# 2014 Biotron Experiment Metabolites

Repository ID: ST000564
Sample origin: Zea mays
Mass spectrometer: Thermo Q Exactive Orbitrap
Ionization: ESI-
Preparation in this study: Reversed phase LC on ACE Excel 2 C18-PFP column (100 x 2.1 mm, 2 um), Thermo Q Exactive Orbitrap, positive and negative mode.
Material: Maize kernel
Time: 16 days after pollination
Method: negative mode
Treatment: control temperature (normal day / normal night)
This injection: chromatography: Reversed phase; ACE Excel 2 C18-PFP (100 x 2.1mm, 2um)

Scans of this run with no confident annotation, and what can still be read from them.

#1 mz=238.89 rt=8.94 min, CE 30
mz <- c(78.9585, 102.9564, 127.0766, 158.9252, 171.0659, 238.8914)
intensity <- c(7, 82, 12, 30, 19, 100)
Reads as inorganic or metal-containing ion. The spectrum may be mixed.

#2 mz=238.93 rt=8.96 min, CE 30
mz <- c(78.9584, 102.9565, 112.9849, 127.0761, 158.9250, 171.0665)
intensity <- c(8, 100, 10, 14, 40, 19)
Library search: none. No confident formula. The spectrum may be mixed.

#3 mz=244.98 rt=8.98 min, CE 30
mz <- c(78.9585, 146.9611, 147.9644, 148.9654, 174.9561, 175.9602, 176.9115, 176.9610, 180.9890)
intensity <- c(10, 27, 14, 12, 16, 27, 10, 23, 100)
Reads as inorganic or metal-containing ion.

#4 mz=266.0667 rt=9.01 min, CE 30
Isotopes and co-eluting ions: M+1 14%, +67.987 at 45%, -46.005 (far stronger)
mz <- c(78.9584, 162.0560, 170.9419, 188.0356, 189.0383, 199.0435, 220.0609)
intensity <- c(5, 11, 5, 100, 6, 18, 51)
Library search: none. No confident formula.

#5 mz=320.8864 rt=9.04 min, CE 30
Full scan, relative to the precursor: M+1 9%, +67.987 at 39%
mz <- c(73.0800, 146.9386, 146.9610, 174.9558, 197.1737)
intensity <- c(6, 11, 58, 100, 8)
Reads as inorganic or metal-containing ion.

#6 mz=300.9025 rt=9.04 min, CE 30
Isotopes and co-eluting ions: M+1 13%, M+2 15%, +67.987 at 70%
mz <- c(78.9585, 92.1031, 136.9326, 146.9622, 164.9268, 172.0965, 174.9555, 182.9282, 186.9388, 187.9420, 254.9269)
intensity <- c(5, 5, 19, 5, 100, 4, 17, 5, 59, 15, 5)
Reads as inorganic or metal-containing ion.

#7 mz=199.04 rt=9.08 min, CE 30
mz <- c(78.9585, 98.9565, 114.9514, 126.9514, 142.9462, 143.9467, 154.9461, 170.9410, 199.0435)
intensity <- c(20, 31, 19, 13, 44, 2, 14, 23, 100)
Reads as inorganic or metal-containing ion.

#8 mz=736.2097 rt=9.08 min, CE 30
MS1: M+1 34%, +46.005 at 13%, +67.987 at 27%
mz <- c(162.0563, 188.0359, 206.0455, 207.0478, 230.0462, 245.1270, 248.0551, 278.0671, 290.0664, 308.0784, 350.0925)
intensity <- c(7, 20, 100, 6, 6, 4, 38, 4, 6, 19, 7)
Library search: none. No confident formula.

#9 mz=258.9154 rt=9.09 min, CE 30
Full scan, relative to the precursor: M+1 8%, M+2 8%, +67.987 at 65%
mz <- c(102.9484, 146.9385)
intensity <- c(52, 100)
Reads as inorganic or metal-containing ion.

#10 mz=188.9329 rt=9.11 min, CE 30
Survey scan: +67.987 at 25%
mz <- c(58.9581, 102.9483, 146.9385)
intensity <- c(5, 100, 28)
Reads as inorganic or metal-containing ion.

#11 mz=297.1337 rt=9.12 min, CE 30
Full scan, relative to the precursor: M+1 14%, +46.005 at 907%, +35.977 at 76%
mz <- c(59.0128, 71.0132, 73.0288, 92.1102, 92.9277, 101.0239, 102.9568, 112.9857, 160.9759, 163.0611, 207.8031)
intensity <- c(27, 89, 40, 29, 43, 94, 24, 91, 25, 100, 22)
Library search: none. No confident formula. Fragments with one fitting formula: 163.0611 C6H11O5-, 101.0239 C4H5O3-.

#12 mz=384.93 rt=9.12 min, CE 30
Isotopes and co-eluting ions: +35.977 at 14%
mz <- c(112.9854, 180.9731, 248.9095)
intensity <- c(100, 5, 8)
Reads as inorganic or metal-containing ion.

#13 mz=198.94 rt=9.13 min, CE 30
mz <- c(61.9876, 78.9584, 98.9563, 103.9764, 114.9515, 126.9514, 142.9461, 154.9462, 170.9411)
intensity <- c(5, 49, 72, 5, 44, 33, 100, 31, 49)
Reads as inorganic or metal-containing ion.

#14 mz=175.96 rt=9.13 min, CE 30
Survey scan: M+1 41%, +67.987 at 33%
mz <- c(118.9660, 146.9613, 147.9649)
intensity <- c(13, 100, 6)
Reads as inorganic or metal-containing ion.

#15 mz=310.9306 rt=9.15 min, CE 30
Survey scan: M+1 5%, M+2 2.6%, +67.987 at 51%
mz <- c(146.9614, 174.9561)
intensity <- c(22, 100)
Reads as inorganic or metal-containing ion.

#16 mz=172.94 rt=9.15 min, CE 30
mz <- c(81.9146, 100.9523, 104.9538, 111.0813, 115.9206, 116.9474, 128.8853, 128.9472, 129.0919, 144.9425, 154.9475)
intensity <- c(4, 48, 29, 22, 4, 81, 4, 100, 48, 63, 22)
Reads as inorganic or metal-containing ion.

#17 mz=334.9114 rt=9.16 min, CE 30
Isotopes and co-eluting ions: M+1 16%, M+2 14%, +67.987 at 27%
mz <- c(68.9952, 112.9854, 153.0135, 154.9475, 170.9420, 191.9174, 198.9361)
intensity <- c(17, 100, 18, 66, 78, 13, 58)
Reads as inorganic or metal-containing ion.

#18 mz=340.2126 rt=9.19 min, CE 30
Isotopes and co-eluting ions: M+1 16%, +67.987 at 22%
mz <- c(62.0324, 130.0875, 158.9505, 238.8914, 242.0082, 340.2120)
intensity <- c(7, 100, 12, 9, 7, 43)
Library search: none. No confident formula. Fragments with one fitting formula: 130.0875 C6H12NO2-.

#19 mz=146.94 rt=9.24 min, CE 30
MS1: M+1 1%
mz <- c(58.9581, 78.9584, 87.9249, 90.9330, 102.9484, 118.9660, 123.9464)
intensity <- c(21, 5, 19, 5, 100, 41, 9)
Reads as inorganic or metal-containing ion.

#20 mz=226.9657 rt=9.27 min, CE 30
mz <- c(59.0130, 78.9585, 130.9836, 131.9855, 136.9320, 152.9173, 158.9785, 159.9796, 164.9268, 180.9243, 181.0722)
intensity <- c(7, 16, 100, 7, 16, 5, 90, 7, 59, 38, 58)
Reads as inorganic or metal-containing ion. The spectrum may be mixed.

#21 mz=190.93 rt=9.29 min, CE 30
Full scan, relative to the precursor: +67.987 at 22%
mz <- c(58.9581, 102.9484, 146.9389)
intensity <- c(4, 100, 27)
Reads as inorganic or metal-containing ion.

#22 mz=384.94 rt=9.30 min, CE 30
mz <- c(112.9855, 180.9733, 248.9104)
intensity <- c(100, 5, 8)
Reads as inorganic or metal-containing ion.

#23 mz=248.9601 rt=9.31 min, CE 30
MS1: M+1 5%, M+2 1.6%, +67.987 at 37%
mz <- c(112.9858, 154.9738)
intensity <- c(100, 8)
Reads as inorganic or metal-containing ion.

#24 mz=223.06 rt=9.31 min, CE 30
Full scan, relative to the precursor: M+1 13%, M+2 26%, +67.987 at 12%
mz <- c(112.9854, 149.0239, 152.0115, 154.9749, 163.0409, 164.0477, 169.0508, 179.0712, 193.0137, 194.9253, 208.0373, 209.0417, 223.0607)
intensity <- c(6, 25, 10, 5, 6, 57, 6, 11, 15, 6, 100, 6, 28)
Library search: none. No confident formula. Fragments with one fitting formula: 169.0508 C8H9O4-.

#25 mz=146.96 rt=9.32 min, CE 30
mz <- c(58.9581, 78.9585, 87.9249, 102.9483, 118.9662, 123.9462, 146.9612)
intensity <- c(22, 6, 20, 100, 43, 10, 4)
Reads as inorganic or metal-containing ion. The spectrum may be mixed.
